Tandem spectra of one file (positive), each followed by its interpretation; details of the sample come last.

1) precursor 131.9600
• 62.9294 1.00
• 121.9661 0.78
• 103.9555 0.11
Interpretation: Reads as inorganic or metal-containing ion. Retention time: 5.6 min.

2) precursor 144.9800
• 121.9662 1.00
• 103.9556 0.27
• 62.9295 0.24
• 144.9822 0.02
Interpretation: Reads as inorganic or metal-containing ion. This scan alone may not settle the call. Retention time: 5.8 min.

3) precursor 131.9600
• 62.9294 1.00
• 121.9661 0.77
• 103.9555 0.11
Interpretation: Reads as inorganic or metal-containing ion. Retention time: 5.2 min.

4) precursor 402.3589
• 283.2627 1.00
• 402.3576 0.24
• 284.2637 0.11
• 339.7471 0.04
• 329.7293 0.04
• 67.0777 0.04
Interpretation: Ion formula probably C23H48NO4+. This scan alone may not settle the call. Retention time: 5.2 min.
Fragment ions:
- 402.3576 C23H48NO4+ (precursor)
- 283.2627 C18H35O2+

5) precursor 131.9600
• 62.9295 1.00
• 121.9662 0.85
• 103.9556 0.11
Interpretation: Reads as inorganic or metal-containing ion. Retention time: 5.0 min.

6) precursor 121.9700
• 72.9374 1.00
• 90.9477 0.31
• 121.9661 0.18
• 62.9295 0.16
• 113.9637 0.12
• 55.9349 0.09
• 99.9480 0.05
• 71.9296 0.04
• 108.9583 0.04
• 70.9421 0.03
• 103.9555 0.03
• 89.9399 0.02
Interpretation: Reads as inorganic or metal-containing ion. Retention time: 5.9 min.

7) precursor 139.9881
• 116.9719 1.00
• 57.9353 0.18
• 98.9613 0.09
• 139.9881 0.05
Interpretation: Reads as inorganic or metal-containing ion. Retention time: 4.2 min.

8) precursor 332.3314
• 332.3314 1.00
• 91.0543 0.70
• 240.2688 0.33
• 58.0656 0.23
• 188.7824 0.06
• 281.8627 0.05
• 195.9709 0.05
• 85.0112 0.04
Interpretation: Tentatively Benzyl-dimethyl-tetradecylammonium, CCCCCCCCCCCCCC[N+](C)(C)Cc1ccccc1 or a related isomer (C23H42N, [M]+). Class: Benzene and substituted derivatives. Retention time: 5.2 min.
Chance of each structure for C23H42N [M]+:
- Benzyl-dimethyl-tetradecylammonium, CCCCCCCCCCCCCC[N+](C)(C)Cc1ccccc1 (0.57)
- not listed (0.43)
Fragment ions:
- 332.3314 C23H42N+ (precursor)
- 240.2688 C16H34N+
- 91.0543 C7H7+
- 58.0656 C3H8N+

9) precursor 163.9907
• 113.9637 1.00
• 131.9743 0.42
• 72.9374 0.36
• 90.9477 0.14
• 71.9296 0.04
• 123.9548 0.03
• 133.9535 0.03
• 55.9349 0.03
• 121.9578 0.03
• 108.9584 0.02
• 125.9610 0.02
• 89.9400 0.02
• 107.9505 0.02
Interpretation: Reads as inorganic or metal-containing ion. Retention time: 6.1 min.

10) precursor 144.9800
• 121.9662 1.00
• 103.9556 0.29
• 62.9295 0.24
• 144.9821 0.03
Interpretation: Reads as inorganic or metal-containing ion. This scan alone may not settle the call. Retention time: 5.5 min.

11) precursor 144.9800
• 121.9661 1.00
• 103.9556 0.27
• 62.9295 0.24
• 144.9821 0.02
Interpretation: Reads as inorganic or metal-containing ion. This scan alone may not settle the call. Retention time: 5.6 min.

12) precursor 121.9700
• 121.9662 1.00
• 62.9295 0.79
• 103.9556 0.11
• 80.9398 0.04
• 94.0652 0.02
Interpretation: Reads as inorganic or metal-containing ion. Retention time: 4.9 min.

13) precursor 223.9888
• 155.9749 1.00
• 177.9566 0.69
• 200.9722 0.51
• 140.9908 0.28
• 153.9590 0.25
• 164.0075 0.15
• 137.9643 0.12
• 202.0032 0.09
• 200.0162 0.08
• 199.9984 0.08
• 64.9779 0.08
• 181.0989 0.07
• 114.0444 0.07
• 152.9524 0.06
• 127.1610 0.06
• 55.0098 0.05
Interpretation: Reads as inorganic or metal-containing ion. Retention time: 5.9 min.

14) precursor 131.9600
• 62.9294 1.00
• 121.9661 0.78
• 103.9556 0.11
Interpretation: Reads as inorganic or metal-containing ion. Retention time: 4.7 min.

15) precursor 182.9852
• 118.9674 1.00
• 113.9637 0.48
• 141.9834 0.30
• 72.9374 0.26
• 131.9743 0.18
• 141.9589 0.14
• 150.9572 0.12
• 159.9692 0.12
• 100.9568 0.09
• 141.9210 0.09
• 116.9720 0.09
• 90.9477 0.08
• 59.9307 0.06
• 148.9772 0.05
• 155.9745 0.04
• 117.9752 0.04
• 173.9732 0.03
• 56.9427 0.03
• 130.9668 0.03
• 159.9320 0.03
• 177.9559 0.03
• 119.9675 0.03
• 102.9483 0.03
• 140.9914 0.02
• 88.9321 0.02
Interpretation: Reads as inorganic or metal-containing ion. Retention time: 6.0 min.

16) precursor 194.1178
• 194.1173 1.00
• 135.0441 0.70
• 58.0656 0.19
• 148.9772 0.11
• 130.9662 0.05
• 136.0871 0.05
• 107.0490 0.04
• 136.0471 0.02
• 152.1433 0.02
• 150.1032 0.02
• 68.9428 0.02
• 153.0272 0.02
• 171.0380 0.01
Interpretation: Tentatively (4-carboxyphenyl)methyl-trimethylazanium, C[N+](C)(C)Cc1ccc(C(=O)O)cc1 or a related isomer (C11H16NO2, [M]+). Retention time: 5.9 min.
Chance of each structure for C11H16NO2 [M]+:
- (4-carboxyphenyl)methyl-trimethylazanium, C[N+](C)(C)Cc1ccc(C(=O)O)cc1 (0.34)
- (3-carboxyphenyl)methyl-trimethylazanium, C[N+](C)(C)Cc1cccc(C(=O)O)c1 (0.06)
- not listed (0.60)
Fragment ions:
- 194.1173 C11H16NO2+ (precursor)
- 135.0441 C8H7O2+
- 107.0490 C7H7O+
- 58.0656 C3H8N+

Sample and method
MS platform: Q Exactive
Sample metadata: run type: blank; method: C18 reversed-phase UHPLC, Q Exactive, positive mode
Data set: SEED - Rat Cecum
Keywords: SEED, CMI, rat, cecum
